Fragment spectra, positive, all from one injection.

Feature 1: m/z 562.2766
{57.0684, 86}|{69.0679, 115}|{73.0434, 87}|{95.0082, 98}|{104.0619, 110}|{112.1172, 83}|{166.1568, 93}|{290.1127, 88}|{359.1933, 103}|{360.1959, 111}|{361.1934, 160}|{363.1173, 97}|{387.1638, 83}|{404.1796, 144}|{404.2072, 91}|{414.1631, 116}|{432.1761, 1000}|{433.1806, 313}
Tentative formulas, best first: C31H41NNaO7+ 0.08. Small ions: 57.0684 C4H9+. Retention 2.6 min.

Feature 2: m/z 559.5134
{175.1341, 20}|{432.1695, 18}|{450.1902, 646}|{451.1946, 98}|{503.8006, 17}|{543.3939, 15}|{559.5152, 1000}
Ion formula C34H68N2NaO2+; adduct and structure open. This ion alone may not settle the call. Retention 2.6 min.

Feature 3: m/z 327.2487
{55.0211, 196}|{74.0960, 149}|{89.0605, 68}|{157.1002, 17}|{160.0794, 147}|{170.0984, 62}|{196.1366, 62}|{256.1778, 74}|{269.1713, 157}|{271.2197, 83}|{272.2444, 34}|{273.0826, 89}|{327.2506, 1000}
Small ions: 89.0605 C4H9O2+, 74.0960 C4H12N+. Often a marker: 89.0605 (polyethylene glycol unit); isomers are possible. Retention 2.6 min.

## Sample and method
Source: Antarctic bacteria
Acquired on: Agilent QTOF
Medium: YES
Treatment: untreated control
Data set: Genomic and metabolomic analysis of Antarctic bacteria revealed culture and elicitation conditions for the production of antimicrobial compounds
Keywords: Metabolome, Antarctic, Bacteria
Accession: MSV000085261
